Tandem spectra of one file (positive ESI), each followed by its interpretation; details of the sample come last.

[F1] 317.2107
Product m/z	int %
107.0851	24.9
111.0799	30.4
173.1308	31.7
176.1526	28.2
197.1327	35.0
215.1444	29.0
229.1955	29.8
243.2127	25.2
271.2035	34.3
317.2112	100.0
The ion is C20H29O3+. RT = 8.2 min

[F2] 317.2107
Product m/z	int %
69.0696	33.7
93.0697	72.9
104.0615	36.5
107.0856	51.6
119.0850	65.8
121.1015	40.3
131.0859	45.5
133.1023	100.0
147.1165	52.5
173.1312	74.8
The ion is C20H29O3+. Estimated probability 1.00. RT = 8.2 min.
Peaks: m/z 69.0696 C5H9+; m/z 93.0697 C7H9+; m/z 104.0615 C8H8+•; m/z 107.0856 C8H11+; m/z 119.0850 C9H11+; m/z 121.1015 C9H13+; m/z 131.0859 C10H11+; m/z 147.1165 C11H15+; m/z 173.1312 C13H17+

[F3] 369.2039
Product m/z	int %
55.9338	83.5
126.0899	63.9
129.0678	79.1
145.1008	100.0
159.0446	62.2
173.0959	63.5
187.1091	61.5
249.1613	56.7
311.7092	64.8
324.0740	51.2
Likely formula C21H30O4 ([M+Na]+, ion C21H30NaO4+). A better scan would help confirm this. Estimated probability 0.80. RT = 8.2 min.
Possible structures for C21H30O4 [M+Na]+ (probability): Corticosterone, CC12CCC(=O)C=C1CCC1C2C(O)CC2(C)C(C(=O)CO)CCC12 0.45; other 0.55
Peaks: m/z 145.1008 C11H13+; m/z 159.0446 C10H7O2+; m/z 173.0959 C12H13O+; m/z 187.1091 C11H16NaO+

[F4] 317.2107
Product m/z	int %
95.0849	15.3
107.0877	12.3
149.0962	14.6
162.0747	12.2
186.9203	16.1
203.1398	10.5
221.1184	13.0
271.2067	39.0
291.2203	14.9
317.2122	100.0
Likely formula C20H28O3 ([M+H]+, ion C20H29O3+). RT = 8.2 min

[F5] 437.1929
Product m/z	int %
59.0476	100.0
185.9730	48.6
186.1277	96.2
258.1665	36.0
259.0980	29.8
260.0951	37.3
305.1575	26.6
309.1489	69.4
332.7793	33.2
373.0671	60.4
Ion formula probably C24H30NaO6+. A better scan would help confirm this. Much of the strong signal is not assigned to this ion. RT = 8.2 min

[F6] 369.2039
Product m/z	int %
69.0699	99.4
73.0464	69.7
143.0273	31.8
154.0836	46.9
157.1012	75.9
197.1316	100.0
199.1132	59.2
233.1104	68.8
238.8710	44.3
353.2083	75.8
The ion is C21H30NaO4+. A better scan would help confirm this. RT = 8.2 min

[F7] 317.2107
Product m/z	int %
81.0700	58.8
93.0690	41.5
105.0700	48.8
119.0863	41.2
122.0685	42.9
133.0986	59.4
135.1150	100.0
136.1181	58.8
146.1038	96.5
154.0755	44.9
Ion formula probably C20H29O3+. Much of the strong signal is not assigned to this ion. RT = 8.2 min

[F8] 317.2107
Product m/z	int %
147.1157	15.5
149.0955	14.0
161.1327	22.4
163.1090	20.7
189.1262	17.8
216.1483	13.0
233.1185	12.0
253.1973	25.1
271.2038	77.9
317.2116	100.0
Likely formula C20H28O3 ([M+H]+, ion C20H29O3+). Estimated probability 0.75. RT = 8.3 min.
Possible structures (probability): CC(C)C1(O)C=C2C(=O)CC3C(C)(C(=O)O)CCCC3(C)C2CC1 as [M+H-H2O]+ 0.10; 7-oxo-13-epi-pimara-8,15-dien-18-oic acid, C=CC1(C)CCC2=C(C1)C(=O)CC1C(C)(C(=O)O)CCCC21C as [M+H]+ 0.08; other 0.82
Peaks: m/z 147.1157 C11H15+; m/z 149.0955 C10H13O+; m/z 161.1327 C12H17+; m/z 189.1262 C13H17O+; m/z 271.2038 C19H27O+; m/z 317.2116 C20H29O3+ precursor

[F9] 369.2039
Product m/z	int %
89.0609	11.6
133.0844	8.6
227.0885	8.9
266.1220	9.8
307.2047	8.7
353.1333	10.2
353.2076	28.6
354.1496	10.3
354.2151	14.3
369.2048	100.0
Ion formula probably C21H30NaO4+. A better scan would help confirm this. RT = 8.3 min

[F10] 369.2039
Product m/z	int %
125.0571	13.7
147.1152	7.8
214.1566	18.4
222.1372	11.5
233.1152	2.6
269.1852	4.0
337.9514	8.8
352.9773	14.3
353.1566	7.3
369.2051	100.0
Tentatively Corticosterone, CC12CCC(=O)C=C1CCC1C2C(O)CC2(C)C(C(=O)CO)CCC12 (C21H30O4, [M+Na]+). A better scan would help confirm this. Estimated probability 0.50. RT = 8.3 min.
Possible structures for C21H30O4 [M+Na]+ (probability): Corticosterone, CC12CCC(=O)C=C1CCC1C2C(O)CC2(C)C(C(=O)CO)CCC12 0.50; other 0.50
Peaks: m/z 125.0571 C5H10NaO2+; m/z 233.1152 C12H18NaO3+; m/z 369.2051 C21H30NaO4+ precursor

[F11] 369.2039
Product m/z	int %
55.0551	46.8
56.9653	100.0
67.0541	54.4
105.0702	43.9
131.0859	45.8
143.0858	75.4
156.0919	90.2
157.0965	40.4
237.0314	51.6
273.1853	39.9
Ion formula probably C21H30NaO4+. A better scan would help confirm this. RT = 8.3 min

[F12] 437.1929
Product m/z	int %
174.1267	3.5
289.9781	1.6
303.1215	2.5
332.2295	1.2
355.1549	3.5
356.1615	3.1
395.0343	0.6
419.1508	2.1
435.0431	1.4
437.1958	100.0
Ion formula probably C24H30NaO6+. A better scan would help confirm this. RT = 8.3 min

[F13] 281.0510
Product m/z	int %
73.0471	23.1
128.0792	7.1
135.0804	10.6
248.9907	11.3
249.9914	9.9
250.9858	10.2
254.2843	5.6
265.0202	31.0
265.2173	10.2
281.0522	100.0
Likely siloxane background ion. A better scan would help confirm this. Estimated probability 0.93. RT = 8.3 min

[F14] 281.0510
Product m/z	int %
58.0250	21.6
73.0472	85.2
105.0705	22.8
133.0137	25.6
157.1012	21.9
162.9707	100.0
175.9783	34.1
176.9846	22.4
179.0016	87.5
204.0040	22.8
Likely siloxane background ion. A better scan would help confirm this. Estimated probability 0.93. RT = 8.3 min

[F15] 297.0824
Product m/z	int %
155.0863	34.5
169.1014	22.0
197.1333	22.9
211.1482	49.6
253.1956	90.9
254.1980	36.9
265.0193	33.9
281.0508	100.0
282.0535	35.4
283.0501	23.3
No formula scored well. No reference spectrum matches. RT = 8.3 min

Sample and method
Acquired on: 6545 Q-TOF LC/MS
Run type: blank
Dataset: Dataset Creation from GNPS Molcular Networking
